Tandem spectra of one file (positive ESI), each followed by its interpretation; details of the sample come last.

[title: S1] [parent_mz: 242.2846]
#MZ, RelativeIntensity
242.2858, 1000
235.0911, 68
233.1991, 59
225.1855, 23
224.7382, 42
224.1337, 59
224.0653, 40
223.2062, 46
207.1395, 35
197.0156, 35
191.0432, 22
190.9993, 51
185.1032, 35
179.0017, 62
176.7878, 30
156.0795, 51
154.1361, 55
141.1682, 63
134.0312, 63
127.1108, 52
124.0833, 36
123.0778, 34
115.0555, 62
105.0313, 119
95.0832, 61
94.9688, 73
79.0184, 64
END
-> Best ion formula, uncertain: C16H36N+. Retention 6.1 min.

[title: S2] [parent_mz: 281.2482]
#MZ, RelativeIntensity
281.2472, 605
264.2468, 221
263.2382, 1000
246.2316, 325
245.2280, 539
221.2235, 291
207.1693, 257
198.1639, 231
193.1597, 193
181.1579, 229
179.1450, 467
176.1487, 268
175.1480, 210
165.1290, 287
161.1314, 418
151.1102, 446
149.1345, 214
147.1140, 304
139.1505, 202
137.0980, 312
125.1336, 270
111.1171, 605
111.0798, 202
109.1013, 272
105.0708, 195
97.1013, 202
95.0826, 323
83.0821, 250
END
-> Composition C18H33O2+; not identified further. A better scan would help confirm this. Some main peaks are unassigned, so the spectrum may be mixed. Retention 6.2 min.

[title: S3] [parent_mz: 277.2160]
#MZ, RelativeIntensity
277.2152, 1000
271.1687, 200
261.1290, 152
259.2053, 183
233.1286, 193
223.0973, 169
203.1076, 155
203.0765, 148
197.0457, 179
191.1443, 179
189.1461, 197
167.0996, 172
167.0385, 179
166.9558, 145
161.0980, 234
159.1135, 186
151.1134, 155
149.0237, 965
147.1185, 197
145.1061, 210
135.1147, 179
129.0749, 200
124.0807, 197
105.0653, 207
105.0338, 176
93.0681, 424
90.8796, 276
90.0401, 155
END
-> Best ion formula, uncertain: C18H29O2+. Some main peaks are unassigned, so the spectrum may be mixed. Retention 6.3 min.

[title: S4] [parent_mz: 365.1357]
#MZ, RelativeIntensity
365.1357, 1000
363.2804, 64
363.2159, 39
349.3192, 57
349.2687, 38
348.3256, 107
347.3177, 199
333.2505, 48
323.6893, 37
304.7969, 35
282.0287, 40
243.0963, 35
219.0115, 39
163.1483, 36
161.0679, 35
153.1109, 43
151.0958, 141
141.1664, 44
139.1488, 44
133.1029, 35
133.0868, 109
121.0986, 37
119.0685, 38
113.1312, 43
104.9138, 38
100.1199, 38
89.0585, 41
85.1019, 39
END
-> Best ion formula, uncertain: C20H22NaO5+. This ion alone may not settle the call. Retention 7.0 min.

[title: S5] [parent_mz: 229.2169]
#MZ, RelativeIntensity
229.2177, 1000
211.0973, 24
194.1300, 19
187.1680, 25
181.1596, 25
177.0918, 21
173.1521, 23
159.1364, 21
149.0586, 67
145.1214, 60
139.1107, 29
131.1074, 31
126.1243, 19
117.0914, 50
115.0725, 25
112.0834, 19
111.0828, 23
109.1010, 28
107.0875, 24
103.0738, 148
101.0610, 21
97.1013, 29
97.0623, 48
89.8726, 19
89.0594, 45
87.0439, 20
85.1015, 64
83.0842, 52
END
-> Composition C14H29O2+; not identified further. A better scan would help confirm this. Retention 7.1 min.

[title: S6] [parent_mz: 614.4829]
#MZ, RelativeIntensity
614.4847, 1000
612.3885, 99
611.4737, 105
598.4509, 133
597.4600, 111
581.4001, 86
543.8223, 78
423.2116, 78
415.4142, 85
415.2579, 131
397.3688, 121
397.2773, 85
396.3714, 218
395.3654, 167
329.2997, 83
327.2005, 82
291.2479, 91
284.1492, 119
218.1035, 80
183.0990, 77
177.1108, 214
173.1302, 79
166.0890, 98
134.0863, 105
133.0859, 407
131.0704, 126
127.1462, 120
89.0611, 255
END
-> Best ion formula, uncertain: C31H68NO10+. Retention 7.2 min.

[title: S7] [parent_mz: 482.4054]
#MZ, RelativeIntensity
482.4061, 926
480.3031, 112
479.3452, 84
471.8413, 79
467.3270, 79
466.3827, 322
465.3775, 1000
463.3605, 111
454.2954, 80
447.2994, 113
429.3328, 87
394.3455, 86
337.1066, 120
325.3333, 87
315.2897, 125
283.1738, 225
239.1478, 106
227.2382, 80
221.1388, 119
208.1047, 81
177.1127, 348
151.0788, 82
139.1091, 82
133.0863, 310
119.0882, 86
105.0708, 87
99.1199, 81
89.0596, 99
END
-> Best ion formula, uncertain: C25H56NO7+. This spectrum alone may not be enough to confirm it. Confidence 0.71. Retention 7.2 min.
Chance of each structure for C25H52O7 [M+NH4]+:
- 0.16 CCCCCCCCCCCCCOCCOCCOCCOCCOCCOCCO
- 0.03 CCCCCCCCCCCC(C)OCCOCCOCCOCCOCCOCCO (in silico)
- 0.81 something else
Assigned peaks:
- 105.0708 C8H9+
- 227.2382 C15H31O+
- 239.1478 C10H23O6+
- 283.1738 C12H27O7+
- 465.3775 C25H53O7+ loss of NH3
- 482.4061 precursor

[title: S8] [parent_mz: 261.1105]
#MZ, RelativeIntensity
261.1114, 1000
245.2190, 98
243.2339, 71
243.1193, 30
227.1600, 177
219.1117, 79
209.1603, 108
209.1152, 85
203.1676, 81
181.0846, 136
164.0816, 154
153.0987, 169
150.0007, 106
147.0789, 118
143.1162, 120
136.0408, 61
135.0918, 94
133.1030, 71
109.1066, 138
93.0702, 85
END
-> Best ion formula, uncertain: C13H18NaO4+. This ion alone may not settle the call. Retention 7.3 min.

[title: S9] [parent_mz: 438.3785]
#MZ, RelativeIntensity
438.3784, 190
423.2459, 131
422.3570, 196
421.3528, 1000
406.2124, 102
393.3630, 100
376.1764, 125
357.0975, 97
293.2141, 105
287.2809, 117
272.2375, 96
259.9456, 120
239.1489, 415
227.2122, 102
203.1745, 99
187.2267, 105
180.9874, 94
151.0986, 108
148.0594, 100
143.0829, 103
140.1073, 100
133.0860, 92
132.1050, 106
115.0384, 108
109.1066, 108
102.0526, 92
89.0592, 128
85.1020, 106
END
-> Neutral losses: NH3 to 421.3528. Low-mass fragments fit 140.1073 C8H14NO+, 115.0384 C5H7O3+, 89.0592 C4H9O2+, 85.1020 C6H13+. Formula: undetermined. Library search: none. Retention 7.3 min.

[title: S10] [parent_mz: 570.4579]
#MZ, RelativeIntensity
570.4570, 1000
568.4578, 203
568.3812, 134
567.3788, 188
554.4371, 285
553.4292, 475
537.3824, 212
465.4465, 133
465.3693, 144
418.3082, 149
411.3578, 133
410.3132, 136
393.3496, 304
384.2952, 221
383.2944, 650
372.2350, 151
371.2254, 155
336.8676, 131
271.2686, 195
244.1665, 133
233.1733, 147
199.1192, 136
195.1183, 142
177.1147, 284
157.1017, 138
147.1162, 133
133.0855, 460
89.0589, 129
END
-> Best ion formula, uncertain: C29H64NO9+. This spectrum alone may not be enough to confirm it. Retention 7.3 min.

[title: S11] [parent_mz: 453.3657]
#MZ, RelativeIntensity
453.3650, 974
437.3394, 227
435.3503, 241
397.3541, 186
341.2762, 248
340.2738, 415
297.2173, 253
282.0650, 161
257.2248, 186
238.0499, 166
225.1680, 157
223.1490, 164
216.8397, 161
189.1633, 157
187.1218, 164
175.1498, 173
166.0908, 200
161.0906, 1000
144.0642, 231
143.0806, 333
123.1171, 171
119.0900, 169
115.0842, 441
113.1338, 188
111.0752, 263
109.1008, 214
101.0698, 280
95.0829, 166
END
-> Low-mass fragments fit 123.1171 C9H15+, 109.1008 C8H13+. Formula: undetermined. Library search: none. Retention 7.6 min.

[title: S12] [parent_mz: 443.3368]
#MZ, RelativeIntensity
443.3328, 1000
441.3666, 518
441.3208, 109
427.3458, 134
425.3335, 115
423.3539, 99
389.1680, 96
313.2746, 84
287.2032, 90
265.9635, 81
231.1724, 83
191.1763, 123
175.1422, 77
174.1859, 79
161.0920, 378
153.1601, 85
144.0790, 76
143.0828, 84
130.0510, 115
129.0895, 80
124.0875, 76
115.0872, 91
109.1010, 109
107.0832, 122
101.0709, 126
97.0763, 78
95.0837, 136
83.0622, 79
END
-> Low-mass fragments fit 174.1859 C10H24NO+, 161.0920 C6H13N2O3+, 115.0872 C5H11N2O+, 109.1010 C8H13+, 101.0709 C4H9N2O+, 97.0763 C5H9N2+. Formula: undetermined. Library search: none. Retention 7.6 min.

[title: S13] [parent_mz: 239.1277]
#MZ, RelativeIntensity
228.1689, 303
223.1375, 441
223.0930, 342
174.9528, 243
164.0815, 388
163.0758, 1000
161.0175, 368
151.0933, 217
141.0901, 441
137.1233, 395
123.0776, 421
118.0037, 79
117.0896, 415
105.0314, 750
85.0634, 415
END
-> Best ion formula, uncertain: C13H19O4+. Some main peaks are unassigned, so the spectrum may be mixed. Retention 7.6 min.

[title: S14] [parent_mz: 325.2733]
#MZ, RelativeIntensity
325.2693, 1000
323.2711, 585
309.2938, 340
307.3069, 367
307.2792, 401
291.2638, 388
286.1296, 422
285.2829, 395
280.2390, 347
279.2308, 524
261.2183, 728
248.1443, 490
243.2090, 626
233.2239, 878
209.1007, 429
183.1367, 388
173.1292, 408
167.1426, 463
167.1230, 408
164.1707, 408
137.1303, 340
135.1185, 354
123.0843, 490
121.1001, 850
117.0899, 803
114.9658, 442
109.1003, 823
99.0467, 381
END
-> Best ion formula, uncertain: C20H37O3+. Some main peaks are unassigned, so the spectrum may be mixed. Retention 7.7 min.

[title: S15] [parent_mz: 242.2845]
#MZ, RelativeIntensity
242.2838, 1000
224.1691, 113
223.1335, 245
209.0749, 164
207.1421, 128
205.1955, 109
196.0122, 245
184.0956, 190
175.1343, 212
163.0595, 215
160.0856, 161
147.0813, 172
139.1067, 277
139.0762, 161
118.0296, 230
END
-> Best ion formula, uncertain: C16H36N+. Some main peaks are unassigned, so the spectrum may be mixed. Retention 7.7 min.

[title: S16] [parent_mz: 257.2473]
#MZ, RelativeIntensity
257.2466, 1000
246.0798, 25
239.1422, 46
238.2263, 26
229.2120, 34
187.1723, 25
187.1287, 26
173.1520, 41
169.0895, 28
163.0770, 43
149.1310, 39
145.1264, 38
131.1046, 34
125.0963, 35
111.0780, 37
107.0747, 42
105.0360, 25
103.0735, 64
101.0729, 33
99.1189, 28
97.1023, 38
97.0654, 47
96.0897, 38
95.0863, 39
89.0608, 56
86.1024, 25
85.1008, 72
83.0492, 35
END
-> Composition C16H33O2+; not identified further. Retention 7.7 min.

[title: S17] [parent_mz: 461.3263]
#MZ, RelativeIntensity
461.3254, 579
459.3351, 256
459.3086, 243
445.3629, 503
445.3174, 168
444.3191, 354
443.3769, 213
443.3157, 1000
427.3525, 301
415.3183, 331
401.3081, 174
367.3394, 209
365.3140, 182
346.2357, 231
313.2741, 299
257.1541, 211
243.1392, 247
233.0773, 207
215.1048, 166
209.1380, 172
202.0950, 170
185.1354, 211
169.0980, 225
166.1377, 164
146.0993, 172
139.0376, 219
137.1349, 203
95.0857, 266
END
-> Best ion formula, uncertain: C28H45O5+. Retention 7.7 min.

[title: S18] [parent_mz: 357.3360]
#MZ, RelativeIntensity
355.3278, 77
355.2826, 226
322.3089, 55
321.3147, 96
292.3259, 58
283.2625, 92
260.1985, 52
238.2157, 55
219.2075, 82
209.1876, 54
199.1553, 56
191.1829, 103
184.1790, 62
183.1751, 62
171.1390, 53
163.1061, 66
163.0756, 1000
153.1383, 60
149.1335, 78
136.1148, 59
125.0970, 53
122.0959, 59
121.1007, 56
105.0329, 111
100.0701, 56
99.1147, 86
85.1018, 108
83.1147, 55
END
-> Best ion formula, uncertain: C22H45O3+. Retention 7.7 min.

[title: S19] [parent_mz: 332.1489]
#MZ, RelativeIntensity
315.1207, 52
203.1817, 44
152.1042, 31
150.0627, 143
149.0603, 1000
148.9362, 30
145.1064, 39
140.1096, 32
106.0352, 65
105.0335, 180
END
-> [M+NH4]+ of C18H18O5; a weak lead is Diethylene glycol dibenzoate, O=C(OCCOCCOC(=O)c1ccccc1)c1ccccc1 or something close to it. Confidence 0.53. Retention 7.8 min.
Chance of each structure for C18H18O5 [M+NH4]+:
- 0.27 Diethylene glycol dibenzoate, O=C(OCCOCCOC(=O)c1ccccc1)c1ccccc1
- 0.73 something else
Assigned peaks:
- 105.0335 C7H5O+
- 149.0603 C9H9O2+
- 315.1207 C18H19O5+ loss of NH3

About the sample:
Organism: Homo sapiens
Mass spectrometer: maXis
Preparation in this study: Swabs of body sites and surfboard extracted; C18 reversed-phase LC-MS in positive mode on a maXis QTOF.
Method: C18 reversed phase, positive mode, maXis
Material: surfboard surface swab
Study: Surferbiome Ireland
Accession: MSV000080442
